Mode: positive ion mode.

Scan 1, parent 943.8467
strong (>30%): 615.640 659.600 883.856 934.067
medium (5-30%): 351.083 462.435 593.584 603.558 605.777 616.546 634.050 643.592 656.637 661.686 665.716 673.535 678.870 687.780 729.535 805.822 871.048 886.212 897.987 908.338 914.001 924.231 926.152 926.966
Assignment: Ion formula probably C59H111N2O6+. Another ion of the same compound would help confirm this. Retention time: 28.2 min.

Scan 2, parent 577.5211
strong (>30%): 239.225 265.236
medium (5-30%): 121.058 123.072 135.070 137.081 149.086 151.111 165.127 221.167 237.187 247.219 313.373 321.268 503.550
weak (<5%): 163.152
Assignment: The ion is C37H69O4+. This scan alone may not settle the call. Some main peaks are unassigned, so the spectrum may be mixed. Retention time: 28.3 min.

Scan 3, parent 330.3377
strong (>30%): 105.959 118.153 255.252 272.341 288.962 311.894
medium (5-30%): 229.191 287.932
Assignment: Ion formula probably C20H44NO2+. Some main peaks are unassigned, so the spectrum may be mixed. Retention time: 28.3 min.

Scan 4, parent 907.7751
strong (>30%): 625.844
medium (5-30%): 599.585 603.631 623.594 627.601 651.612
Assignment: The ion is C57H104NaO6+. This scan alone may not settle the call. Some main peaks are unassigned, so the spectrum may be mixed. Retention time: 28.3 min.

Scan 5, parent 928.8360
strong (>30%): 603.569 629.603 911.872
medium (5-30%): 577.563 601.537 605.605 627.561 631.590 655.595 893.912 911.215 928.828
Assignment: The ion is C59H110NO6+. This scan alone may not settle the call. Retention time: 28.4 min.

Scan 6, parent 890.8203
strong (>30%): 591.596 603.574 [C40H75O3+]
medium (5-30%): 873.769
Assignment: Ion formula probably C56H108NO6+. This scan alone may not settle the call. Estimated probability 0.78. Retention time: 28.4 min.

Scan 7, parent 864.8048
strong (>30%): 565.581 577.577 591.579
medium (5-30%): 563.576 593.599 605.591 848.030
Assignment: Ion formula probably C54H106NO6+. This scan alone may not settle the call. Retention time: 28.4 min.

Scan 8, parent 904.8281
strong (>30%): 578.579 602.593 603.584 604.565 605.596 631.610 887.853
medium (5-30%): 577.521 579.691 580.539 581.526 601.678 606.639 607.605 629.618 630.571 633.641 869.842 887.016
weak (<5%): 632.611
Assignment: Ion formula probably C57H108NO6+. What was isolated is the M+2 isotope of that ion. Retention time: 28.4 min.

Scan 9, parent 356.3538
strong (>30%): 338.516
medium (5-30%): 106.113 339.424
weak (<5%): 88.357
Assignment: Ion formula probably C22H46NO2+. This scan alone may not settle the call. Some main peaks are unassigned, so the spectrum may be mixed. Retention time: 28.4 min.

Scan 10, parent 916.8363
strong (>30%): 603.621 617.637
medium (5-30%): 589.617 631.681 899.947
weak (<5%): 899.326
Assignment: Ion formula probably C58H110NO6+. Retention time: 28.4 min.

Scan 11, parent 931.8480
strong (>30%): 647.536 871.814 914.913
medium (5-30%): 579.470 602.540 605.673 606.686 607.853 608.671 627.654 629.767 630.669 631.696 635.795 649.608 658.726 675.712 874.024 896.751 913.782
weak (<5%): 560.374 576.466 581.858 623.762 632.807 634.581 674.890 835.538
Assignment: Ion formula probably C58H111N2O6+. Another ion of the same compound would help confirm this. Retention time: 28.5 min.

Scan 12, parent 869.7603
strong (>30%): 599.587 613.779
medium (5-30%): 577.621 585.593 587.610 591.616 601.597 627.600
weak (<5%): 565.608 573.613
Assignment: The ion is C54H102NaO6+. This scan alone may not settle the call. Some main peaks are unassigned, so the spectrum may be mixed. Retention time: 28.5 min.

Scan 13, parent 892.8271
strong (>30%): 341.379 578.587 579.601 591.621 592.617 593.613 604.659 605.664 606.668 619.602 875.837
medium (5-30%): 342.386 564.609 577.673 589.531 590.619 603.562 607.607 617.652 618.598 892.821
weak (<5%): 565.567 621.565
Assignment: The ion is C56H108NO6+. What was isolated is the M+2 isotope of that ion. Retention time: 28.5 min.

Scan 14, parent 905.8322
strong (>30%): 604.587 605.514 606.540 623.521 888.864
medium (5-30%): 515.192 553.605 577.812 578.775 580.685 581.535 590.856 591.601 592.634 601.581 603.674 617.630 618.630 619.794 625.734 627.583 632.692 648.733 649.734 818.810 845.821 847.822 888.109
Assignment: Ion formula probably C56H109N2O6+. Another ion of the same compound would help confirm this. Retention time: 28.5 min.

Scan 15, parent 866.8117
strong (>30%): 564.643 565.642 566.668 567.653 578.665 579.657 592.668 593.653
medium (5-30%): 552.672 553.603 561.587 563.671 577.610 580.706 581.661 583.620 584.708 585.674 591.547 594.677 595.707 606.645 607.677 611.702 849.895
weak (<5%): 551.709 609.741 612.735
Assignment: Ion formula probably C54H106NO6+. What was isolated is the M+2 isotope of that ion. Retention time: 28.5 min.

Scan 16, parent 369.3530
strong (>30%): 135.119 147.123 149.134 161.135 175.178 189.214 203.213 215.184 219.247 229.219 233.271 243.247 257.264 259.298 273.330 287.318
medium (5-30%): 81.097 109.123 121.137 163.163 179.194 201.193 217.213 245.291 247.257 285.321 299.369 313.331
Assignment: Ion formula probably C27H45+. This scan alone may not settle the call. Some main peaks are unassigned, so the spectrum may be mixed. Retention time: 28.6 min.

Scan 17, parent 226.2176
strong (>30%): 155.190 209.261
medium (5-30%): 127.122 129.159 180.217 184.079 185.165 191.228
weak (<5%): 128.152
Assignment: Ion formula probably C14H28NO+. This scan alone may not settle the call. Some main peaks are unassigned, so the spectrum may be mixed. Retention time: 28.6 min.

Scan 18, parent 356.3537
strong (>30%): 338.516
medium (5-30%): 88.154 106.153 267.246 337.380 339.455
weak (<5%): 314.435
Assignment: The ion is C22H46NO2+. This scan alone may not settle the call. Some main peaks are unassigned, so the spectrum may be mixed. Retention time: 28.6 min.

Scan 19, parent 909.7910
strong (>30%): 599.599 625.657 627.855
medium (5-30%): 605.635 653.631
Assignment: The ion is C57H106NaO6+. This scan alone may not settle the call. Retention time: 28.6 min.

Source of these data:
Organism or sample type: Homo sapiens
Mass spectrometer: LTQ Orbitrap Velos
Run details: time: 48 h; treatment: viral protein NSP13 plasmid; strain: HEK293T; material: cells
Title: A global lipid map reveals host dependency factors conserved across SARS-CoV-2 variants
